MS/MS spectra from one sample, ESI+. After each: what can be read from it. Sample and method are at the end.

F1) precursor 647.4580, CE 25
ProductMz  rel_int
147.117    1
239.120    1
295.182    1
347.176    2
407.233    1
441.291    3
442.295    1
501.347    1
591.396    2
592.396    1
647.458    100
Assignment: Ion C42H64O3P+, likely [M+H]+ of C42H63O3P; structure open. tR 1414 s.

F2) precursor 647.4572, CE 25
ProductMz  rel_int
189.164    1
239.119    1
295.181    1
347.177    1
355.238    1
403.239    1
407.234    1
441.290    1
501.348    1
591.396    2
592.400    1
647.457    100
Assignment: Ion C42H64O3P+, likely [M+H]+ of C42H63O3P; structure open. Likely class: Benzene and substituted derivatives. (p = 0.82). tR 1421 s.
Peak formulas, by exact mass: 189.164 C14H21+; 347.177 C27H23+; 355.238 C20H36O3P+; 501.348 C31H50O3P+; 647.457 C42H64O3P+ (precursor)

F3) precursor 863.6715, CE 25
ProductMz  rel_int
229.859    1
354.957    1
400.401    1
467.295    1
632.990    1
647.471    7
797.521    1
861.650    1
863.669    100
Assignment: The ion is C53H92NaO7+. This ion alone may not settle the call. tR 1419 s.

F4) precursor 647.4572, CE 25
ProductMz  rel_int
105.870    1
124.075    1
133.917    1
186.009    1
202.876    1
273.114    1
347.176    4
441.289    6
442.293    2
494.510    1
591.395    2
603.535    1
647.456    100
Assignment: [M+H]+ of C42H63O3P; best candidate, uncertain: Irgafos 168, CC(C)(C)c1ccc(OP(Oc2ccc(C(C)(C)C)cc2C(C)(C)C)Oc2ccc(C(C)(C)C)cc2C(C)(C)C)c(C(C)(C)C)c1. tR 1394 s.

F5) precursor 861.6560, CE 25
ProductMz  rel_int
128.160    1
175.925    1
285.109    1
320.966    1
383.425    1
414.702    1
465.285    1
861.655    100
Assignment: The ion is C53H90NaO7+. This ion alone may not settle the call. tR 1378 s.

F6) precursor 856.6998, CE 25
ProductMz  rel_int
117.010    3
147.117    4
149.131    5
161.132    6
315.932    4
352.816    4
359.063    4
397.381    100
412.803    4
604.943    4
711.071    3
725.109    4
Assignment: Ion C53H94NO7+, likely [M+NH4]+ of C53H90O7; structure open. (p = 0.95). tR 1371 s.
Chance of each structure for C53H90O7 [M+NH4]+: CCCCCC=CCC=CCCCCCCCC(=O)OCC1OC(OC2CCC3(C)C(=CCC4C3CCC3(C)C(C(C)CCC(CC)C(C)C)CCC43)C2)C(O)C(O)C1O: 29%; CCCCCC=CCC=CCCCCCCCC(=O)OC1C(O)C(CO)OC(OC2CCC3(C)C(=CCC4C3CCC3(C)C(C(C)CCC(CC)C(C)C)CCC43)C2)C1O: 7%; not listed: 64%
Peak formulas, by exact mass: 149.131 C11H17+; 161.132 C12H17+; 397.381 C29H49+

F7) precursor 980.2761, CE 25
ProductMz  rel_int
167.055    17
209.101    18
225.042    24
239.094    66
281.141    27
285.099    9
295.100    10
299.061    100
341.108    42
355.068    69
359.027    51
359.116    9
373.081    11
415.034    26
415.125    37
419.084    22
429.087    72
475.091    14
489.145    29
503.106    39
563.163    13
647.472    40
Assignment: Reads as siloxane background ion. This scan alone may not settle the call. (p = 0.93). tR 1422 s.

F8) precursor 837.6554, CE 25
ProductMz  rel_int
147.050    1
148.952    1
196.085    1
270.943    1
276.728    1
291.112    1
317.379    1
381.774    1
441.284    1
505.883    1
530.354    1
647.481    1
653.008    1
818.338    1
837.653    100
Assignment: Best ion formula, uncertain: C51H90NaO7+. This ion alone may not settle the call. tR 1410 s.

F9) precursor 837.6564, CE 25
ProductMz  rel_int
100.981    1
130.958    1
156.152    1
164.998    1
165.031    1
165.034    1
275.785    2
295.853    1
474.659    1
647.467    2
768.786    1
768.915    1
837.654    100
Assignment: Best ion formula, uncertain: C51H90NaO7+. This ion alone may not settle the call. tR 1408 s.

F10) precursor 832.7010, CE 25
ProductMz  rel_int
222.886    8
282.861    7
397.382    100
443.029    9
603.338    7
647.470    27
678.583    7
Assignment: [M+NH4]+ of C51H90O7; a weak lead is Sitoindoside I, CCCCCCCCCCCCCCCC(=O)OCC1OC(OC2CCC3(C)C(=CCC4C3CCC3(C)C(C(C)CCC(CC)C(C)C)CCC43)C2)C(O)C(O)C1O or something close to it. Likely class: Steroids and steroid derivatives. (p = 0.57). tR 1416 s.
Chance of each structure for C51H90O7 [M+NH4]+: Sitoindoside I, CCCCCCCCCCCCCCCC(=O)OCC1OC(OC2CCC3(C)C(=CCC4C3CCC3(C)C(C(C)CCC(CC)C(C)C)CCC43)C2)C(O)C(O)C1O: 57%; not listed: 43%
Peak formulas, by exact mass: 397.382 C29H49+

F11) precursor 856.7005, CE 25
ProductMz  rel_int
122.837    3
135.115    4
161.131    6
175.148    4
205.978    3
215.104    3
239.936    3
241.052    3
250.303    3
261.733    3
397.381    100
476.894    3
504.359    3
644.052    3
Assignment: [M+NH4]+ of C53H90O7: CCCCCC=CCC=CCCCCCCCC(=O)OCC1OC(OC2CCC3(C)C(=CCC4C3CCC3(C)C(C(C)CCC(CC)C(C)C)CCC43)C2)C(O)C(O)C1O, or an isomer much like it. This scan alone may not settle the call. (p = 0.93). tR 1379 s.
Chance of each structure for C53H90O7 [M+NH4]+: CCCCCC=CCC=CCCCCCCCC(=O)OCC1OC(OC2CCC3(C)C(=CCC4C3CCC3(C)C(C(C)CCC(CC)C(C)C)CCC43)C2)C(O)C(O)C1O: 32%; CCCCCCC=CCC=CCCCCCCC(=O)OCC1OC(OC2CCC3(C)C(=CCC4C3CCC3(C)C(C(C)CCC(CC)C(C)C)CCC43)C2)C(O)C(O)C1O: 11%; CCCCCCC=CCC=CCCCCCCCC(=O)OCC1OC(OC2CCC3(C)C(=CCC4C3CCC3(C)C(C(C)CCC(C)C(C)C)CCC43)C2)C(O)C(O)C1O: 10%; CCCCCCCCCC=CCCCCCCCC(=O)OCC1OC(OC2CCC3(C)C(=CCC4C3CCC3(C)C(C(C)C=CC(C)C(C)C)CCC43)C2)C(O)C(O)C1O: 7%; CCCCCC=CCC=CCCCCCCCC(=O)OC1C(O)C(CO)OC(OC2CCC3(C)C(=CCC4C3CCC3(C)C(C(C)CCC(CC)C(C)C)CCC43)C2)C1O: 4%; not listed: 36%
Peak formulas, by exact mass: 397.381 C29H49+

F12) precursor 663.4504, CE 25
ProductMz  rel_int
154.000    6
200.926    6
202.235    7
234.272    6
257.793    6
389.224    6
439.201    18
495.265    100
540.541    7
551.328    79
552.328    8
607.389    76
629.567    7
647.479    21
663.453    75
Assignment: The ion is C42H64O4P+. tR 1406 s.

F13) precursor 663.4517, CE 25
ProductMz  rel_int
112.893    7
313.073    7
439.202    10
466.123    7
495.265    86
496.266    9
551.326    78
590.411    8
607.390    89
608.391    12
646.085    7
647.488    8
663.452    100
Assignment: Likely Tris(2,4-di-tert-butylphenyl)phosphate, CC(C)(C)c1ccc(OP(=O)(Oc2ccc(C(C)(C)C)cc2C(C)(C)C)Oc2ccc(C(C)(C)C)cc2C(C)(C)C)c(C(C)(C)C)c1 or a close isomer (C42H63O4P, [M+H]+). Likely class: Organic phosphoric acids and derivatives. (p = 0.73). tR 1407 s.
Chance of each structure for C42H63O4P [M+H]+: Tris(2,4-di-tert-butylphenyl)phosphate, CC(C)(C)c1ccc(OP(=O)(Oc2ccc(C(C)(C)C)cc2C(C)(C)C)Oc2ccc(C(C)(C)C)cc2C(C)(C)C)c(C(C)(C)C)c1: 39%; tris(3,5-ditert-butylphenyl) phosphate, CC(C)(C)c1cc(OP(=O)(Oc2cc(C(C)(C)C)cc(C(C)(C)C)c2)Oc2cc(C(C)(C)C)cc(C(C)(C)C)c2)cc(C(C)(C)C)c1: 4%; not listed: 57%
Peak formulas, by exact mass: 439.202 C26H32O4P+; 495.265 C30H40O4P+; 551.326 C34H48O4P+; 607.390 C38H56O4P+; 663.452 C42H64O4P+ (precursor)

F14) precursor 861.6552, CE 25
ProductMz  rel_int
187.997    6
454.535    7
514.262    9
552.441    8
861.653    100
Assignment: Best ion formula, uncertain: C53H90NaO7+. This ion alone may not settle the call. tR 1392 s.

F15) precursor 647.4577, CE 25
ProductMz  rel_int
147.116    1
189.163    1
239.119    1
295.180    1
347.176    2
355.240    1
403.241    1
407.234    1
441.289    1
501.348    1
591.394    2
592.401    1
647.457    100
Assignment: Ion C42H64O3P+, likely [M+H]+ of C42H63O3P; structure open. (p = 0.83). tR 1398 s.
Peak formulas, by exact mass: 147.116 C11H15+; 189.163 C14H21+; 347.176 C20H28O3P+; 355.240 C27H31+; 501.348 C31H50O3P+; 591.394 C38H56O3P+; 592.401 C38H57O3P+•; 647.457 C42H64O3P+ (precursor)

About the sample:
Source: Hevea confusa
Mass spectrometer: Thermo LTQ XL
Study design: Latex lipidomes of six Hevea species and varieties were compared to find lipid differences that may underlie latex properties. H. brasiliensis was compared with related Hevea species, using three biological replicates per sample.
Sample metadata: method: positive mode, reversed phase C18; material: latex; chromatography: Reversed phase; CERI L-column3 C18 Metal-Free column (100 x 2mm, 2µm); species: H. confusa; sample source: Latex
Project: Comprehensive lipidomic analysis of six Hevea species and varieties related to latex biosynthesis
